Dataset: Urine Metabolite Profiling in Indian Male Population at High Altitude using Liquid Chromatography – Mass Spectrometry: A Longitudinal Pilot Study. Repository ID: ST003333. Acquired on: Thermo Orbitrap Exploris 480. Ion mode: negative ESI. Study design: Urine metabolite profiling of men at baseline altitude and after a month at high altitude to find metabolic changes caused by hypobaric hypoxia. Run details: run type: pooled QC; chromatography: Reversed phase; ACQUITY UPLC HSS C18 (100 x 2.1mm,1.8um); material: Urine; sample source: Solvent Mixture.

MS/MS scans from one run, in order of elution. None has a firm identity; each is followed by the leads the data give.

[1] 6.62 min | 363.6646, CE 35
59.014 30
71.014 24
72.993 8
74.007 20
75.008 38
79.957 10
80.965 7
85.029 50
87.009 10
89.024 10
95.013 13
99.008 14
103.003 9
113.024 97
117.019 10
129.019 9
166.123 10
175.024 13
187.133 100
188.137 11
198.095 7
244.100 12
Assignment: Fragments with one fitting formula: 129.019 C5H5O4-, 117.019 C4H5O4-, 113.024 C5H5O3-, 103.003 C3H3O4-, 99.008 C4H3O3-, 95.013 C5H3O2-, 89.024 C3H5O3-, 87.009 C3H3O3-, 85.029 C4H5O2-, 75.008 C2H3O3-, 72.993 C2HO3-, 71.014 C3H3O2-, 59.014 C2H3O2-. Possible markers: 113.024 (hexuronic acid or hexose fragment).

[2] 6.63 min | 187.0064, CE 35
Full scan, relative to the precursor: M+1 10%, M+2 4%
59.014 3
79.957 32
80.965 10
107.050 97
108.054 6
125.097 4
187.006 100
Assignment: [M-H]- of C7H8O4S, probably p-Cresol sulfate, Cc1ccc(OS(=O)(=O)O)cc1. Estimated probability 0.73.
Peak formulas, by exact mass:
- m/z 80.965 HO3S-
- m/z 107.050 C7H7O- (loss of SO3)
- m/z 187.006 C7H7O4S- (precursor)
Chance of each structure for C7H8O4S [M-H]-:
- p-Cresol sulfate, Cc1ccc(OS(=O)(=O)O)cc1 0.73
- o-cresol sulfate, Cc1ccccc1OS(=O)(=O)O 0.05
- something else 0.22

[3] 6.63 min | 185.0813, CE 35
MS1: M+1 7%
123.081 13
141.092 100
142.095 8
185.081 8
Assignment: C9H13O4-; most likely C9H14O4 as [M-H]-. No structure assigned. Estimated probability 0.86.
Peak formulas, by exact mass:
- m/z 123.081 C8H11O- (loss of CH2O3)
- m/z 141.092 C8H13O2- (loss of CO2)
- m/z 185.081 C9H13O4- (precursor)
Chance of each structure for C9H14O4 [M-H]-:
- 1,1-Cyclopentanediacetic acid, O=C(O)CC1(CC(=O)O)CCCC1 0.08
- Gabapentin Related Compound E, O=C(O)CC1(C(=O)O)CCCCC1 0.05
- 3-(Carboxymethyl)-2,2-dimethylcyclobutanecarboxylic acid, CC1(C)C(CC(=O)O)CC1C(=O)O 0.03
- something else 0.84

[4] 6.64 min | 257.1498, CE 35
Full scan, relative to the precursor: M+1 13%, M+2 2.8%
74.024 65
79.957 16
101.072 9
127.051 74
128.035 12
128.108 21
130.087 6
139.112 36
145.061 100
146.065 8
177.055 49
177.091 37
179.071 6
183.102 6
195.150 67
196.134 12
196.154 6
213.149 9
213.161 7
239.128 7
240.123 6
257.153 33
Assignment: [M-H]- of C12H22N2O4; best candidate, uncertain: Gln-C7:0, CCCCCCC(=O)NC(CCC(N)=O)C(=O)O. Estimated probability 0.66.
Peak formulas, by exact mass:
- m/z 74.024 C2H4NO2-
- m/z 101.072 C4H9N2O-
- m/z 127.051 C5H7N2O2-
- m/z 128.035 C5H6NO3-
- m/z 128.108 C7H14NO-
- m/z 130.087 C6H12NO2-
- m/z 139.112 C9H15O-
- m/z 145.061 C5H9N2O3-
- m/z 177.091 C11H13O2- (loss of CH8N2O2)
- m/z 179.071 C10H11O3- (loss of C2H10N2O)
- m/z 183.102 C10H15O3- (loss of C2H6N2O)
- m/z 195.150 C11H19N2O- (loss of CH2O3)
- m/z 196.134 C11H18NO2- (loss of CH3NO2)
- m/z 213.161 C11H21N2O2- (loss of CO2)
- m/z 240.123 C12H18NO4- (loss of NH3)
- m/z 257.153 C12H21N2O4- (precursor)
Chance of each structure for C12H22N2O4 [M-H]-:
- Gln-C7:0, CCCCCCC(=O)NC(CCC(N)=O)C(=O)O 0.66
- 4-methylhexanoylglutamine, CCC(C)CCC(=O)NC(CCC(N)=O)C(=O)O 0.03
- something else 0.31

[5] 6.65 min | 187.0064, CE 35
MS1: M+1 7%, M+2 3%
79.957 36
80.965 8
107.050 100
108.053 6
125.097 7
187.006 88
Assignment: [M-H]- of C7H8O4S, probably p-Cresol sulfate, Cc1ccc(OS(=O)(=O)O)cc1. Estimated probability 0.74.
Peak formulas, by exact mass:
- m/z 80.965 HO3S-
- m/z 107.050 C7H7O- (loss of SO3)
- m/z 187.006 C7H7O4S- (precursor)
Chance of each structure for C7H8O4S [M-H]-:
- p-Cresol sulfate, Cc1ccc(OS(=O)(=O)O)cc1 0.74
- o-cresol sulfate, Cc1ccccc1OS(=O)(=O)O 0.05
- something else 0.21

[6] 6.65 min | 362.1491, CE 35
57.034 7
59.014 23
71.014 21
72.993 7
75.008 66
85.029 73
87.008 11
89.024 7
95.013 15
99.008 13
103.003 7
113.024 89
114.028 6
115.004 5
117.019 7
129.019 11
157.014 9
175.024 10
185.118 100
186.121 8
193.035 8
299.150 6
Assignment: Tentative formulas, best first: C12H30NO7P2- 0.86. Under C12H30NO7P2-: assigned ions: 185.118 C10H17O3-, 129.019 C5H5O4-, 117.019 C4H5O4-, 115.004 C4H3O4-, 113.024 C5H5O3-, 103.003 C3H3O4-, 99.008 C4H3O3-, 95.013 C5H3O2-, 89.024 C3H5O3-, 87.008 C3H3O3-, 85.029 C4H5O2-, 75.008 C2H3O3-, 72.993 C2HO3-, 71.014 C3H3O2-, 59.014 C2H3O2-, 57.034 C3H5O-. The spectrum may be mixed.

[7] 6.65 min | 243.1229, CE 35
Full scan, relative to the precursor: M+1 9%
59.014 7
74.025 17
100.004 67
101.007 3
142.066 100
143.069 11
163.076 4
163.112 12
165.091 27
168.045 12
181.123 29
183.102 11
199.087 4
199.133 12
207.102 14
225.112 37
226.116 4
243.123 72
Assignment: Tentative composition C12H19O5-.

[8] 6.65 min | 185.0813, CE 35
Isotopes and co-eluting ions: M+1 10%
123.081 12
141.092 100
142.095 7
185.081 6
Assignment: C9H13O4-; most likely C9H14O4 as [M-H]-. No structure assigned. A better scan would help confirm this. Estimated probability 0.80.
Peak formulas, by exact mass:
- m/z 123.081 C8H11O- (loss of CH2O3)
- m/z 141.092 C8H13O2- (loss of CO2)
- m/z 185.081 C9H13O4- (precursor)
Chance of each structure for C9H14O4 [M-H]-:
- 1,1-Cyclopentanediacetic acid, O=C(O)CC1(CC(=O)O)CCCC1 0.07
- Gabapentin Related Compound E, O=C(O)CC1(C(=O)O)CCCCC1 0.04
- 3-(Carboxymethyl)-2,2-dimethylcyclobutanecarboxylic acid, CC1(C)C(CC(=O)O)CC1C(=O)O 0.03
- something else 0.86
